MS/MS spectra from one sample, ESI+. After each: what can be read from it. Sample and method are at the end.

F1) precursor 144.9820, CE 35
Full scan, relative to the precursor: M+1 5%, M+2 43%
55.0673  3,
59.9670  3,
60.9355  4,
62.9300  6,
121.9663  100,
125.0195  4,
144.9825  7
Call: Likely inorganic or metal-containing ion. Confidence 0.65. RT 871 s.

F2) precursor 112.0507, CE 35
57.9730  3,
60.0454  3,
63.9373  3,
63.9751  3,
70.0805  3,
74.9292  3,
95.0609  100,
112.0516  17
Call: The ion is C4H6N3O+. A better scan would help confirm this. Much of the strong signal is not assigned to this ion. The spectrum may be mixed. RT 180 s.

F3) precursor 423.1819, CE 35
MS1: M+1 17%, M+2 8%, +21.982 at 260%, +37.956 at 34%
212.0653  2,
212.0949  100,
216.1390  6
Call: Ion formula probably C14H35N2O8S2+. RT 75 s.

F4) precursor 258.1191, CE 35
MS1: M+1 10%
60.0119  3,
109.0512  48 (C4H5N4+ (loss of C5H11NO4)),
126.0774  100,
133.0501  6 (C5H9O4+ (loss of C4H7N5)),
151.0611  5 (C6H7N4O+ (loss of C3H9NO3)),
197.2405  4,
221.0231  4,
229.0583  4,
241.0939  7 (C9H13N4O4+ (loss of NH3)),
258.1206  18 (C9H16N5O4+ precursor)
Call: Tentatively N=C(N)c1ncn(C2OC(CO)C(O)C2O)c1N or a related isomer (C9H15N5O4, [M+H]+). Confidence 0.50. RT 1004 s.
Candidates for C9H15N5O4 [M+H]+, with the chance of each: N=C(N)c1ncn(C2OC(CO)C(O)C2O)c1N, p=41% | something else, p=59%

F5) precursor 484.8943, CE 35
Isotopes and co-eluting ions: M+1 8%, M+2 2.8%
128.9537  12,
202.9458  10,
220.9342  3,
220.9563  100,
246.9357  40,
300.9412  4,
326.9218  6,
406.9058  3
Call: Likely inorganic or metal-containing ion. Confidence 0.80. RT 1078 s.

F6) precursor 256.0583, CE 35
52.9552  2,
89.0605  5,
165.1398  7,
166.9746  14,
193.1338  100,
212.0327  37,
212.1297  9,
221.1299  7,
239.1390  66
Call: Fragments with one fitting formula: 89.0605 C4H9O2+. The spectrum may be mixed. RT 1666 s.

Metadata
Organism: Mus musculus
MS platform: Thermo Q Exactive Orbitrap
This injection: time: embryonic day 12; treatment: 13C-glucose infusion of dam for 3 hours; material: fetal heart; genotype: Akita diabetic dam; health: diabetic pregnancy (hyperglycemic)
Project: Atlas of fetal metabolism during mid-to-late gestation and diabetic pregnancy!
